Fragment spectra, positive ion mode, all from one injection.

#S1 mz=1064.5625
91.054 999 C7H7+
93.070 915 C7H9+
59.050 888 C3H7O+
81.070 860 C6H9+
67.054 766 C5H7+
95.085 727 C7H11+
89.060 703 C4H9O2+
131.085 701 C10H11+
79.054 678 C6H7+
387.304 671 C29H39+
145.101 630 C11H13+
105.070 626 C8H9+
119.086 620 C9H11+
129.070 607 C10H9+
117.070 587 C9H9+
169.101 480 C13H13+
121.101 465 C9H13+
147.117 438 C11H15+
Which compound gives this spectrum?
Ion C51H86NO22+, likely [M+NH4]+ of C51H82O22; structure open. Observed at 434 s.

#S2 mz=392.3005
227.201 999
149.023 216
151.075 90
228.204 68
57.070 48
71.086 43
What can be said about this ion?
Formula candidates: C20H42NO6+ (score 0.79, explains 88%). If right, neutral C20H38O6, [M+NH4]+. Assuming C20H42NO6+: peaks explained: 227.201 C14H27O2+, 151.075 C9H11O2+, 71.086 C5H11+, 57.070 C4H9+. Observed at 453 s.

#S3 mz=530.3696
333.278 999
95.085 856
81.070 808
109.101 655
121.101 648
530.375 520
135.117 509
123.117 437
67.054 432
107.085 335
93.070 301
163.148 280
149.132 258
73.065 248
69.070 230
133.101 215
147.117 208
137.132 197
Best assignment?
Formula candidates: C28H52NO8+ (score 0.12, explains 96%). By mass alone: 163.148 C12H19+, 149.132 C11H17+, 147.117 C11H15+, 137.132 C10H17+, 135.117 C10H15+, 123.117 C9H15+, 121.101 C9H13+, 109.101 C8H13+, 107.085 C8H11+, 95.085 C7H11+, 93.070 C7H9+, 81.070 C6H9+, 73.065 C4H9O+, 69.070 C5H9+, 67.054 C5H7+. Observed at 459 s.

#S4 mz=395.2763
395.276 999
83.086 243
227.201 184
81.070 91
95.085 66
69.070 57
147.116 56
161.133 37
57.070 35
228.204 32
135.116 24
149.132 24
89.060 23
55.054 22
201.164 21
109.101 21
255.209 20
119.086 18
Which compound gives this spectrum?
By mass alone: 161.133 C12H17+, 149.132 C11H17+, 147.116 C11H15+, 135.116 C10H15+, 119.086 C9H11+, 109.101 C8H13+, 95.085 C7H11+, 89.060 C4H9O2+, 83.086 C6H11+, 81.070 C6H9+, 69.070 C5H9+, 57.070 C4H9+, 55.054 C4H7+. Observed at 514 s.

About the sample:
Species: Homo sapiens
Acquired on: Q Exactive
Study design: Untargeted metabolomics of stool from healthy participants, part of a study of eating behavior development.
Method: C18 RP-UHPLC, Q Exactive, positive mode
Material: stool
Clinical group: healthy
Extract: ethanol-water (9:1)
Study: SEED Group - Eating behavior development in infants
Keywords: Metabolomics
